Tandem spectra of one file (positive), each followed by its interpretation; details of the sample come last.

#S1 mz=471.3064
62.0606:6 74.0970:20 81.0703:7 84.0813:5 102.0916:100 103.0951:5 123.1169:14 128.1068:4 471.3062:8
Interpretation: Fragments: 123.1169 C9H15+, 102.0916 C5H12NO+, 81.0703 C6H9+, 74.0970 C4H12N+. Best ion formula, uncertain: C24H43N2O7+. Retention 345 s.

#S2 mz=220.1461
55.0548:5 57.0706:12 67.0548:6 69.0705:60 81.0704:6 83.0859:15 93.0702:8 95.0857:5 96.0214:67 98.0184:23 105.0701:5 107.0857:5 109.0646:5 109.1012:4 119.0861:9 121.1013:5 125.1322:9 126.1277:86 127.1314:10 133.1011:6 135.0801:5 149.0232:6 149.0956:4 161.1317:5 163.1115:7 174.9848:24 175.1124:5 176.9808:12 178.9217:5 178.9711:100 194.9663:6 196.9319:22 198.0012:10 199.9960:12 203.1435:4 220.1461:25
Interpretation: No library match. No formula scored well. Fragments with one fitting formula: 126.1277 C8H16N+, 119.0861 C9H11+, 109.0646 C7H9O+, 107.0857 C8H11+, 93.0702 C7H9+, 83.0859 C6H11+, 81.0704 C6H9+, 67.0548 C5H7+. Retention 346 s.

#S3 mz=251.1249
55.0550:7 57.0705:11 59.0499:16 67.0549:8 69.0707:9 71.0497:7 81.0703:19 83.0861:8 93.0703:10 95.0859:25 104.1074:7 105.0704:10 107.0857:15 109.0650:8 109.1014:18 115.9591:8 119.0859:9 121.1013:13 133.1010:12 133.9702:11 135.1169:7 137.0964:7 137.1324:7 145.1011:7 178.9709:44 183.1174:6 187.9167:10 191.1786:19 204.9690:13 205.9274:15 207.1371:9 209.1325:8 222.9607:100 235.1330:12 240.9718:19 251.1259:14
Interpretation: Best ion formula, uncertain: C12H20NaO4+. This spectrum alone may not be enough to confirm it. Much of the strong signal is not assigned to this ion. Retention 347 s.

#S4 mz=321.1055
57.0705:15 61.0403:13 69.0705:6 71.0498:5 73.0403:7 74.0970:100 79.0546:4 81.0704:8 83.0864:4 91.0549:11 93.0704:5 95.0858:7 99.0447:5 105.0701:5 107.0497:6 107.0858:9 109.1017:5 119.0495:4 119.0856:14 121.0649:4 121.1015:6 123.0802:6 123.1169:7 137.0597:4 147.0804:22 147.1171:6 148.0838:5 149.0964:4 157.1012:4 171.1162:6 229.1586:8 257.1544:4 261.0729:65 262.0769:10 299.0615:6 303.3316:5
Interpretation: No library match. No formula scored well. Fragments with one fitting formula: 123.0802 C8H11O+, 119.0856 C9H11+, 107.0858 C8H11+, 107.0497 C7H7O+, 95.0858 C7H11+, 81.0704 C6H9+, 74.0970 C4H12N+, 69.0705 C5H9+. Retention 347 s.

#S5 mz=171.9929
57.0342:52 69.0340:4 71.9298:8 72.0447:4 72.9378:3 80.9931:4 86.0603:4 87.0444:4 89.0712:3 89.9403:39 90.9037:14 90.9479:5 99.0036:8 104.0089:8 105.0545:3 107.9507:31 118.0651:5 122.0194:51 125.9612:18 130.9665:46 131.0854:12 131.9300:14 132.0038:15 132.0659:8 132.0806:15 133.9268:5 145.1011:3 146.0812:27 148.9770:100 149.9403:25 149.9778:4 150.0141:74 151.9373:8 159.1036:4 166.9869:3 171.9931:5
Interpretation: Likely inorganic or metal-containing ion. Retention 348 s.

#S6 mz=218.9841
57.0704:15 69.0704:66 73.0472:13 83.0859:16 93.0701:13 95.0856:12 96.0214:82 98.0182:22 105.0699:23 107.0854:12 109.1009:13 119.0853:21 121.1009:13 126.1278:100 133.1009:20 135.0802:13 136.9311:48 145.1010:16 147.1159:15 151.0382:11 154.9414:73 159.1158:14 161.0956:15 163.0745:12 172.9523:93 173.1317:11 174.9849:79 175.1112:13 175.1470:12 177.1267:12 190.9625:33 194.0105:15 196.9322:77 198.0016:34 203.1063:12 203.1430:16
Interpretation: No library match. No formula scored well. Retention 350 s.

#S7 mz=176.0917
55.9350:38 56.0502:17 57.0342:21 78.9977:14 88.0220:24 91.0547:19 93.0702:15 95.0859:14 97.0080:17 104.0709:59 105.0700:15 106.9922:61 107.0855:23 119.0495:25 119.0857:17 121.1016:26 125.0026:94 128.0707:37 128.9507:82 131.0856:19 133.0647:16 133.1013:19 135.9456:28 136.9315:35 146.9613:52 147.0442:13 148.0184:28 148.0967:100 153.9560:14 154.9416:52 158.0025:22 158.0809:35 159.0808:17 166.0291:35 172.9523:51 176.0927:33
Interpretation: Fragments: 148.0967 C6H14NO3+, 128.0707 C6H10NO2+, 104.0709 C4H10NO2+. Ion C7H14NO4+, likely [M+H]+ of C7H13NO4; structure open. Much of the strong signal is not assigned to this ion. Retention 351 s.

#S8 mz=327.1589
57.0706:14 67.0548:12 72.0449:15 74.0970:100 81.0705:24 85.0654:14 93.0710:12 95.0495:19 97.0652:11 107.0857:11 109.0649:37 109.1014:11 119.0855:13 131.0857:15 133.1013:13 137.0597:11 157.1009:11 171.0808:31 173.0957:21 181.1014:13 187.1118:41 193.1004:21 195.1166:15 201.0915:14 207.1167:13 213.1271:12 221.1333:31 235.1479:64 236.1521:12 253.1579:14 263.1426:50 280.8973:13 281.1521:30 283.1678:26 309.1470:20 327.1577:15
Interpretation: Main product ions: 263.1426 C19H19O+, 235.1479 C18H19+. Composition C20H23O4+; not identified further. Retention 352 s.

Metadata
Source given for the study: environmental samples
Acquired on: Q Exactive HF
Preparation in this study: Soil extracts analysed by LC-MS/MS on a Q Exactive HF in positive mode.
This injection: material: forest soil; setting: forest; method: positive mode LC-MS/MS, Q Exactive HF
Dataset: Tuebingen Forest Soil Meta-Metabolome
